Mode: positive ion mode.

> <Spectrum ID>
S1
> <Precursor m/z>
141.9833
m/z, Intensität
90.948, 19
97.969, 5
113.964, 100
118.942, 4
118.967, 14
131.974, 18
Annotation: Likely inorganic or metal-containing ion. (p = 0.80). Elutes at 403 s.

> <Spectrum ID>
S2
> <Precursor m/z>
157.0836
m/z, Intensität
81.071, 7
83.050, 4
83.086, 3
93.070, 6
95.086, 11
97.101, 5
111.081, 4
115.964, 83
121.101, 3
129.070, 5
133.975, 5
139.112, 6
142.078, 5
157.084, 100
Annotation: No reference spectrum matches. No confident formula. Elutes at 366 s.

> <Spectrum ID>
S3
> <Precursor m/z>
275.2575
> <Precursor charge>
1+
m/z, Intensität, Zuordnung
85.102, 34, C6H13+
89.060, 100, 
97.968, 5, 
107.071, 41, C4H11O3+
Annotation: [M+H]+ of C16H34O3; probably 2-(2-dodecoxyethoxy)ethanol, CCCCCCCCCCCCOCCOCCO or a near isomer. (p = 0.76). Elutes at 392 s.
Possible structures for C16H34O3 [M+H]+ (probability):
0.76 2-(2-dodecoxyethoxy)ethanol, CCCCCCCCCCCCOCCOCCO
0.24 not listed

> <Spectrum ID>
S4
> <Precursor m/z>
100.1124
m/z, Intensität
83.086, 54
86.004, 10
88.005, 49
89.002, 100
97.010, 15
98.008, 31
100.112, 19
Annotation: Best ion formula, uncertain: C6H14N+. Elutes at 402 s.

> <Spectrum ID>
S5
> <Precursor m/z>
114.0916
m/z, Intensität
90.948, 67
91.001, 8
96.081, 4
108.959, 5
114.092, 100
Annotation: Best ion formula, uncertain: C6H12NO+. This scan alone may not settle the call. Elutes at 375 s.

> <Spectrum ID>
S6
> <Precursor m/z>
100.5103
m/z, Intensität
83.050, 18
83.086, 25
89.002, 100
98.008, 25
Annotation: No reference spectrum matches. No confident formula. Elutes at 395 s.

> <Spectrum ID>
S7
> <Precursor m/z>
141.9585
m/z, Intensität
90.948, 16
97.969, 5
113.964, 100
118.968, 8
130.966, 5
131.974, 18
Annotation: Likely inorganic or metal-containing ion. (p = 0.80). Elutes at 387 s.

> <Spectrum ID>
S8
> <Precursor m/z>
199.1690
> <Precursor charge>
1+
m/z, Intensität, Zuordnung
83.086, 6, C6H11+
100.076, 13, 
111.117, 100, C8H15+ loss of C4H8O2
Annotation: Likely formula C12H22O2 ([M+H]+, ion C12H23O2+). (p = 0.82). Elutes at 391 s.
Possible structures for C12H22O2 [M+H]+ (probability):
0.33 1-Octen-3-yl butyrate, C=CC(CCCCC)OC(=O)CCC
0.67 not listed

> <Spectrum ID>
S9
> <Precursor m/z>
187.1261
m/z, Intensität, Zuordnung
83.086, 20, C6H11+
84.960, 23, 
88.022, 100, C3H6NS+ loss of C6H13N
116.952, 29, 
117.960, 15, 
118.967, 11, 
119.975, 13, 
134.963, 5, 
142.069, 4, C7H12NS+ loss of C2H7N
145.954, 6, 
159.008, 12, 
163.908, 7, 
177.019, 6, 
187.126, 75, precursor
Annotation: Tentatively 3-cyclohexyl-1,1-dimethylthiourea, CN(C)C(=S)NC1CCCCC1 (C9H18N2S, [M+H]+). (p = 0.66). Elutes at 374 s.
Possible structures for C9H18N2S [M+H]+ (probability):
0.66 3-cyclohexyl-1,1-dimethylthiourea, CN(C)C(=S)NC1CCCCC1
0.34 not listed

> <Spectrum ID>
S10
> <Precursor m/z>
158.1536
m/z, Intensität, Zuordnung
102.092, 31, C5H12NO+ loss of C4H8
106.992, 3, 
125.003, 3, 
158.154, 100, precursor
Annotation: Likely formula C9H19NO ([M+H]+, ion C9H20NO+). (p = 0.90). Elutes at 390 s.

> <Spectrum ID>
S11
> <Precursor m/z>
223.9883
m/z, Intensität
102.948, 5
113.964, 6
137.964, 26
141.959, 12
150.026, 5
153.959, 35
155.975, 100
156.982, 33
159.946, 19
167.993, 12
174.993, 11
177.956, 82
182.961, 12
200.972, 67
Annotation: Likely inorganic or metal-containing ion. (p = 0.80). Elutes at 377 s.

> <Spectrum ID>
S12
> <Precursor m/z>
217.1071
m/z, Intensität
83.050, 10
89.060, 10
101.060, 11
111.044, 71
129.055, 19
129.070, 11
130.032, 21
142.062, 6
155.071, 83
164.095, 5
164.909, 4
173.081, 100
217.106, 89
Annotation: Best ion formula, uncertain: C9H14N4NaO+. This spectrum alone may not be enough to confirm it. Elutes at 363 s.

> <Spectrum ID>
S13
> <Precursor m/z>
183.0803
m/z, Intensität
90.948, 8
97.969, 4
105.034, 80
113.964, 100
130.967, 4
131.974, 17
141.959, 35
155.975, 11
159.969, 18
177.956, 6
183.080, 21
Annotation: Best ion formula, uncertain: C13H11O+. Much of the strong signal is not assigned to this ion. Elutes at 394 s.

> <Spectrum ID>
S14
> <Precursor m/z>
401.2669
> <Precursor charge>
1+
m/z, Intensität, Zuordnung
95.086, 9, C7H11+
109.065, 7, C7H9O+
155.070, 14, C8H11O3+
179.071, 10, C10H11O3+
179.106, 30, C11H15O2+
193.086, 23, C11H13O3+
208.109, 100, C12H16O3+•
383.258, 6, C25H35O3+ loss of H2O
Annotation: Tentatively Actinopyrone D, CC=C(C)C(O)C(C)C=C(C)C=CCC(C)C=Cc1oc(OC)c(C)c(=O)c1C (C25H36O4, [M+H]+). (p = 0.54). Elutes at 378 s.
Possible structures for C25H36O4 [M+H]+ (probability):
0.54 Actinopyrone D, CC=C(C)C(O)C(C)C=C(C)C=CCC(C)C=Cc1oc(OC)c(C)c(=O)c1C
0.46 not listed

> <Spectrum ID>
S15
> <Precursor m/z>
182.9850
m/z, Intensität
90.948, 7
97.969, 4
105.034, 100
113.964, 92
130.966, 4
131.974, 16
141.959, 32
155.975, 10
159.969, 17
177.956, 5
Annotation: Likely inorganic or metal-containing ion. (p = 0.80). Elutes at 358 s.

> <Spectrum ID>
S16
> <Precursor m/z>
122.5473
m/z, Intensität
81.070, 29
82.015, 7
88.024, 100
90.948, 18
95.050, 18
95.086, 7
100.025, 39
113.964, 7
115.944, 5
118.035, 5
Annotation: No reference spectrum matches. No confident formula. Elutes at 372 s.

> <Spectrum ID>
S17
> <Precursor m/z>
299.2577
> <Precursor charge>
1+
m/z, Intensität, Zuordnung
81.071, 74, C6H9+
83.086, 100, C6H11+
85.065, 24, C5H9O+
95.086, 92, C7H11+
97.101, 98, C7H13+
99.081, 51, C6H11O+
109.102, 73, C8H13+
111.117, 48, C8H15+
121.101, 31, C9H13+
123.117, 48, C9H15+
137.132, 23, C10H17+
149.132, 25, C11H17+
245.226, 25, C18H29+ loss of 3 H2O
258.279, 57, 
Annotation: Likely formula C18H34O3 ([M+H]+, ion C18H35O3+). (p = 0.78). Elutes at 385 s.
Possible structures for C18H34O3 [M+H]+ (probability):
0.30 FA 18:1+1O, CCCCCCCCC1OC1CCCCCCCC(=O)O
0.05 10-Oxooctadecanoic acid, CCCCCCCCC(=O)CCCCCCCCC(=O)O
0.04 12-Oxooctadecanoic acid, CCCCCCC(=O)CCCCCCCCCCC(=O)O
0.61 not listed

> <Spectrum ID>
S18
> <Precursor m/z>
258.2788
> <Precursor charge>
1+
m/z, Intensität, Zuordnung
83.086, 2, C6H11+
85.102, 30, C6H13+
140.068, 6, 
141.072, 3, 
149.045, 6, 
167.055, 15, 
230.142, 2, 
240.269, 2, C16H34N+ loss of H2O
258.279, 100, precursor
Annotation: Best ion formula, uncertain: C16H36NO+. (p = 0.72). Elutes at 398 s.

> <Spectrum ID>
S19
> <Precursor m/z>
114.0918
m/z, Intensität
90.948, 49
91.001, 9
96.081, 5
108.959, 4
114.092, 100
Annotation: Likely formula C6H11NO ([M+H]+, ion C6H12NO+). Elutes at 409 s.

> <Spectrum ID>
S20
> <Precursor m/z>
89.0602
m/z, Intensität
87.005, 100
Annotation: Best ion formula, uncertain: C4H9O2+. Possibly formed in the source. Much of the strong signal is not assigned to this ion. Elutes at 388 s.

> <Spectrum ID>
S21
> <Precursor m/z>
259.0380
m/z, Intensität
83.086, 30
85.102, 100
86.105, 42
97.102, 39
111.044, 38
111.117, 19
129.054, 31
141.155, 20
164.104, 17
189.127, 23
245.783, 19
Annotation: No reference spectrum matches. No confident formula. Low-mass fragments fit 111.044 C6H7O2+, 83.086 C6H11+. Elutes at 362 s.

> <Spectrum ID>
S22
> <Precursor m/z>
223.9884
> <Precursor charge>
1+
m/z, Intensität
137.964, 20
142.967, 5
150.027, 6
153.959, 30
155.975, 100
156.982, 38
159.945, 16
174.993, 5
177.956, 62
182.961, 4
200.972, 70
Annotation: Likely inorganic or metal-containing ion. (p = 0.80). Elutes at 409 s.

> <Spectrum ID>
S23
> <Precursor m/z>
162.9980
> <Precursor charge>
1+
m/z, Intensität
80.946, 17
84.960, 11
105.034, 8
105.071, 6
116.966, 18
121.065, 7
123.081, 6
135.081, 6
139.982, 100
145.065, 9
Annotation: Likely inorganic or metal-containing ion. (p = 0.80). Elutes at 376 s.

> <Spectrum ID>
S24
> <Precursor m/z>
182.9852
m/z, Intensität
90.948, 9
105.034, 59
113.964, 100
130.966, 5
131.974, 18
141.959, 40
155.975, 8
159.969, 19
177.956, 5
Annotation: Likely inorganic or metal-containing ion. (p = 0.80). Elutes at 395 s.

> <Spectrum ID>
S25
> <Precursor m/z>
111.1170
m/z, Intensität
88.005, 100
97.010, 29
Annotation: Best ion formula, uncertain: C8H15+. Much of the strong signal is not assigned to this ion. Elutes at 400 s.

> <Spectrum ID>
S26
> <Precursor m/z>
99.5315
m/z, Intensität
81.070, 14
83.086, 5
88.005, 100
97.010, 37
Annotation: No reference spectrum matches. No confident formula. Elutes at 392 s.

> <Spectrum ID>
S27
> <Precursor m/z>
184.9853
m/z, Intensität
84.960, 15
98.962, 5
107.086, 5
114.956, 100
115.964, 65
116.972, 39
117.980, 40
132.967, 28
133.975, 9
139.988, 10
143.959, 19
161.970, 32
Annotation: Likely inorganic or metal-containing ion. (p = 0.80). Elutes at 400 s.

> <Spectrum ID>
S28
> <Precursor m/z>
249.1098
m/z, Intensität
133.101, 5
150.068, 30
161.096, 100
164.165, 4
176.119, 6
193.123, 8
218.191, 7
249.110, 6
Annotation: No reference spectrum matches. Ranked ion formulas (unconfirmed): C12H18NaO4+ (score 0.12, explains 83%). Low-mass fragments fit 133.101 C10H13+. Elutes at 361 s.

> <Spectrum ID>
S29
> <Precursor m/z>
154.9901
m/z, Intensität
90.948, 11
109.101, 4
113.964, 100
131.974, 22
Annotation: Probably not a sample metabolite as such: iron adduct ion, FeC4H7N2O+. (p = 0.92). Elutes at 366 s.

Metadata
Organism or sample type: Streptomyces albus
MS platform: Q Exactive
Preparation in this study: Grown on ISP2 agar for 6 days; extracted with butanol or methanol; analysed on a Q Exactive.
Study design: Streptomyces albus ATCC 21838 was grown on ISP2 agar and extracted with butanol and methanol to profile its metabolites.
Time: 6 days
Strain: ATCC 21838
Medium: ISP2 agar
Study: Streptomyces albus ATCC 21838
